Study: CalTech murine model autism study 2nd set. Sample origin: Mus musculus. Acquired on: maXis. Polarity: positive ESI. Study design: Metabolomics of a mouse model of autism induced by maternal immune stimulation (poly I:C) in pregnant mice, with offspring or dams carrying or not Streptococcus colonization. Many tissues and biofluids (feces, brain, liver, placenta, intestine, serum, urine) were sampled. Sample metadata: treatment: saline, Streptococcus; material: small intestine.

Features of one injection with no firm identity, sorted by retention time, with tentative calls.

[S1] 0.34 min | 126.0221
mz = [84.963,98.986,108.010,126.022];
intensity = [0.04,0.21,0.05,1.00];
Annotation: Tentative composition C2H8NO3S+. The call may need more than this one scan.

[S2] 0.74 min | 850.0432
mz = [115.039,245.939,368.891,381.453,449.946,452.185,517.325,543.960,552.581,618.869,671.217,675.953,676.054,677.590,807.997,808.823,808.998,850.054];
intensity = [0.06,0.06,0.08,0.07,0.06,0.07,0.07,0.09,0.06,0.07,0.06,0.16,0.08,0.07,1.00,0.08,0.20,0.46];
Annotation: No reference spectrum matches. No confident formula. Precursor loses C3H6 to 807.997. Small ions: 115.039 C5H7O3+.

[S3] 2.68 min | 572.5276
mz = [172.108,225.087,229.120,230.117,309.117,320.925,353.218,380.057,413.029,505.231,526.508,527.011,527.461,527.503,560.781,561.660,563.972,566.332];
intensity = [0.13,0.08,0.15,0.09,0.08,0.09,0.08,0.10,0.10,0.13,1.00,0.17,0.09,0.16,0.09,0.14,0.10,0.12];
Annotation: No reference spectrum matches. No confident formula. Small ions: 172.108 C7H14N3O2+.

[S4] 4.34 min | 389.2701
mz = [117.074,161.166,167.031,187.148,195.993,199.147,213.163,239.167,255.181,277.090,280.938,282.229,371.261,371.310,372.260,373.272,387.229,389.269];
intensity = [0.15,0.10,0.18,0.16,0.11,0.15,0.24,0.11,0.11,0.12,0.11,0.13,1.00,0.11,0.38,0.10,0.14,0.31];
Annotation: Tentative composition C24H37O4+.

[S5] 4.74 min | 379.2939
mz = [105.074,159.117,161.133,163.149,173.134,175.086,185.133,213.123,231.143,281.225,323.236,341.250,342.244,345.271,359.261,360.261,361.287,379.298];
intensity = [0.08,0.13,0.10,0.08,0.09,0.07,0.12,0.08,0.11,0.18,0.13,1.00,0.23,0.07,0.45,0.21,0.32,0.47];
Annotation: Tentative composition C22H39N2O3+. A better scan would help confirm this. Some main peaks are unassigned, so the spectrum may be mixed.

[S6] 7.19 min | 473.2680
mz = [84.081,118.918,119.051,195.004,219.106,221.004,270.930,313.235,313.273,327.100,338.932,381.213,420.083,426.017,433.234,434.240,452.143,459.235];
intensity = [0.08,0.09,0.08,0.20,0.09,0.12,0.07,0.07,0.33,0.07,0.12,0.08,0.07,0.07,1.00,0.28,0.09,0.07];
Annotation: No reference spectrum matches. No confident formula. Small ions: 84.081 C5H10N+.

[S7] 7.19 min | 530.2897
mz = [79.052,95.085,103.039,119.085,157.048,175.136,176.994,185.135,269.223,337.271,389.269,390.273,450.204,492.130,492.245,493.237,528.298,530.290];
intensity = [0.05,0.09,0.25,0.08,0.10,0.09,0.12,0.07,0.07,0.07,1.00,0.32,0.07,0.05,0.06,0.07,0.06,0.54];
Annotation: Tentative composition C26H45NO8P+.
Assigned peaks: 530.290: C26H45NO8P+ precursor | 450.204: C23H33NO6P+ loss of C3H12O2 | 389.269: C24H37O4+ | 176.994: C5H6O5P+ | 119.085: C9H11+ | 103.039: C4H7O3+ | 95.085: C7H11+

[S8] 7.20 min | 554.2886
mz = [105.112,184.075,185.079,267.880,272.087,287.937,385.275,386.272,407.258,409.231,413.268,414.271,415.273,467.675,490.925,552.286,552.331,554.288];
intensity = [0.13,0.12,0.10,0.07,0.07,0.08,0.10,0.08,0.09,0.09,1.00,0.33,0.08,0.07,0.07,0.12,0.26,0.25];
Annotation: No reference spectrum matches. No confident formula. Precursor loses C2H8NO4P to 413.268.

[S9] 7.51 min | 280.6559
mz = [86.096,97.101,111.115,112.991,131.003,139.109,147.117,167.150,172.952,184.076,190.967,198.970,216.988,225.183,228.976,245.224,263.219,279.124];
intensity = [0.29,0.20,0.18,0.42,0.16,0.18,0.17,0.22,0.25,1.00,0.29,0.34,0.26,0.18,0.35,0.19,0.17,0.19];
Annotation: Reads as inorganic or metal-containing ion. A better scan would help confirm this.

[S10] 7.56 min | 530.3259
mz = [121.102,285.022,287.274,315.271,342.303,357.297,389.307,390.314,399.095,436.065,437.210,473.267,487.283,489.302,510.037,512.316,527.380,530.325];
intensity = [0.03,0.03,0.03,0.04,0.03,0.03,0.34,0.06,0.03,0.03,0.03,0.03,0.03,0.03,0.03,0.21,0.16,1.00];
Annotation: Probably LPE 22:4, C27H48NO7P, as [M+H]+.
Assigned peaks: 530.325: C27H49NO7P+ precursor | 512.316: C27H47NO6P+ loss of H2O | 487.283: C25H44O7P+ loss of C2H5N | 473.267: C24H42O7P+ loss of C3H7N | 390.314: C21H45NO3P+ | 389.307: C25H41O3+ | 287.274: C21H35+ | 121.102: C9H13+

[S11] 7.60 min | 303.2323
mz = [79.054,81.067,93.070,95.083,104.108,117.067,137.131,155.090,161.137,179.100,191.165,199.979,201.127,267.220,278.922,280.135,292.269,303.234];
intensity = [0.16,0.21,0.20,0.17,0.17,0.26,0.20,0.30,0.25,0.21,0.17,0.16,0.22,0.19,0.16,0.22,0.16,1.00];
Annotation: Tentative composition C20H31O2+. Some main peaks are unassigned, so the spectrum may be mixed.

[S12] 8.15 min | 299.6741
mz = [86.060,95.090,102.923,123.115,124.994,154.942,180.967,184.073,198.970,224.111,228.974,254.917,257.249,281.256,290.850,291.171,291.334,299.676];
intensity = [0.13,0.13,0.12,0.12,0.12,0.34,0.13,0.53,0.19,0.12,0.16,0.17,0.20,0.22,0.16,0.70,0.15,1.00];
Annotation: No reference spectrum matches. No confident formula. Small ions: 86.060 C4H8NO+.

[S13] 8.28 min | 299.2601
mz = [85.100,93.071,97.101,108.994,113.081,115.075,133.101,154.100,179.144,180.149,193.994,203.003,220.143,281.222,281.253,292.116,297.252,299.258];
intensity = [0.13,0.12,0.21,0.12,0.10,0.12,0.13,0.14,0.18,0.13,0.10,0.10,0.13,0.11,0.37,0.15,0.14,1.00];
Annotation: Tentative composition C18H35O3+. A better scan would help confirm this.

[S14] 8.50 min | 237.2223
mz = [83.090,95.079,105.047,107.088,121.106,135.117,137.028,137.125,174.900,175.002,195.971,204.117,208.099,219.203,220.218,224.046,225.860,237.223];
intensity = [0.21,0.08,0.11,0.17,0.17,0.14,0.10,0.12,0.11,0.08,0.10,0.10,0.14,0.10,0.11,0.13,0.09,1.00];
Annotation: Tentative composition C16H29O+.

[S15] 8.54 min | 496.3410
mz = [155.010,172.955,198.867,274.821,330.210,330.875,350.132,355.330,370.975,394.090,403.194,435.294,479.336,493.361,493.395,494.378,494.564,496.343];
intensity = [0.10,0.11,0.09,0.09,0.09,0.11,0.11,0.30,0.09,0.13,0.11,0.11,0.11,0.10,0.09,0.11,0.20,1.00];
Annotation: Tentative composition C24H51NO7P+. A better scan would help confirm this.

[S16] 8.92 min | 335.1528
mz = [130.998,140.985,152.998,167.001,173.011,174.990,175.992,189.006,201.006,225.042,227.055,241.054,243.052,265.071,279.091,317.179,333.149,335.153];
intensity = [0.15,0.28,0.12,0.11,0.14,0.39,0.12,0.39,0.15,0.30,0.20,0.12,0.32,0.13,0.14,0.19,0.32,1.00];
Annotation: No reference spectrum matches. No confident formula. Precursor loses C4H8 to 279.091.

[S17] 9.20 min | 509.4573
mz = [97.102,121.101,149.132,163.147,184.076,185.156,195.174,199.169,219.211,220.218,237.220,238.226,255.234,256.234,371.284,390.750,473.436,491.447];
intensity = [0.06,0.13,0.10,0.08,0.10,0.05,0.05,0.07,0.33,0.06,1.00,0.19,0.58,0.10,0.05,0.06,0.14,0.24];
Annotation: Tentative composition C32H61O4+. Another ion of the same compound would help confirm this.
Assigned peaks: 491.447: C32H59O3+ loss of H2O | 473.436: C32H57O2+ loss of 2 H2O | 255.234: C16H31O2+ | 219.211: C16H27+ | 199.169: C12H23O2+ | 195.174: C13H23O+ | 149.132: C11H17+ | 121.101: C9H13+

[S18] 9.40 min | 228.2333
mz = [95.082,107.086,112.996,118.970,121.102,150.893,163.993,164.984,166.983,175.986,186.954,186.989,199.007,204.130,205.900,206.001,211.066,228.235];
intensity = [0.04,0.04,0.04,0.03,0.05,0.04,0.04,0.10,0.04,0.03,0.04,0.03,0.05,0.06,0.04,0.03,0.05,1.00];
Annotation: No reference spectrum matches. No confident formula.

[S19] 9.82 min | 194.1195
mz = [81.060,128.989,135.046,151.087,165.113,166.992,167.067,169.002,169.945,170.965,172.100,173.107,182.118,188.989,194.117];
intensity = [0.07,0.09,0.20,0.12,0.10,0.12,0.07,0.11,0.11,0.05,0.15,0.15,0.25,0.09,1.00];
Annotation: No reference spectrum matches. No confident formula. Precursor loses C3H9N to 135.046.

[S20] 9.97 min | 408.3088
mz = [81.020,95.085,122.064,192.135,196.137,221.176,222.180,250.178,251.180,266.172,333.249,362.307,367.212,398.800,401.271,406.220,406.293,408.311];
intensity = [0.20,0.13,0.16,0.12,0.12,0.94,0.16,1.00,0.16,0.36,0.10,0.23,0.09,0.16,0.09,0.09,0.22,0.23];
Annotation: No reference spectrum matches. No confident formula. Small ions: 95.085 C7H11+.

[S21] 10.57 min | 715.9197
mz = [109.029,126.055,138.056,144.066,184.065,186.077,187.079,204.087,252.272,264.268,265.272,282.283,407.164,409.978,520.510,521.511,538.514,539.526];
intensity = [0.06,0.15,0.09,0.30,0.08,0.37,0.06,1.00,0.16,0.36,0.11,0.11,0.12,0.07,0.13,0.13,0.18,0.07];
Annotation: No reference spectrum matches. No confident formula. Small ions: 144.066 C6H10NO3+, 138.056 C7H8NO2+, 126.055 C6H8NO2+, 109.029 C6H5O2+.

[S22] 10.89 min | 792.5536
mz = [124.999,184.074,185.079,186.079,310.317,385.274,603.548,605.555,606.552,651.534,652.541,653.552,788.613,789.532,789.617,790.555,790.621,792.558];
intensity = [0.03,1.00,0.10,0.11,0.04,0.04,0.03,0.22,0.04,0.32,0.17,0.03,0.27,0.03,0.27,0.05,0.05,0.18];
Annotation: The ion is C45H79NO8P+.

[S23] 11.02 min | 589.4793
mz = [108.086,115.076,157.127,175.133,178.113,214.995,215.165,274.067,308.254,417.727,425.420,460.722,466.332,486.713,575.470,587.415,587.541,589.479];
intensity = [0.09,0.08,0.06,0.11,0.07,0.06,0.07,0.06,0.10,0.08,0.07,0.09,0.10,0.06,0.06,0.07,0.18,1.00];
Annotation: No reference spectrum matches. No confident formula. Small ions: 115.076 C6H11O2+.

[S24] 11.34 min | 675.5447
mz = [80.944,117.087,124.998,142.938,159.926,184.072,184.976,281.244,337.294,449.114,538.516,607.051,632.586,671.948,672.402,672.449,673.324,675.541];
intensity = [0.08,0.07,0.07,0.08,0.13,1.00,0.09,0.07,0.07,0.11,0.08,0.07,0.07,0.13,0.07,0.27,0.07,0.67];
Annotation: The ion is C37H76N2O6P+.

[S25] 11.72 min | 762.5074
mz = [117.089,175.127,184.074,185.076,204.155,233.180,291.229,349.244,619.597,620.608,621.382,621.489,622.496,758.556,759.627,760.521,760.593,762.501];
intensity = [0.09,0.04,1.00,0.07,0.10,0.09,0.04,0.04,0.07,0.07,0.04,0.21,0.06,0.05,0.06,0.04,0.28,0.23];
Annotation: Tentative composition C43H73NO8P+. Likely class: Glycerophospholipids.
Assigned peaks: 762.501: C43H73NO8P+ precursor | 622.496: C37H69NO4P+ | 621.489: C41H65O4+ | 184.074: C5H15NO4P+
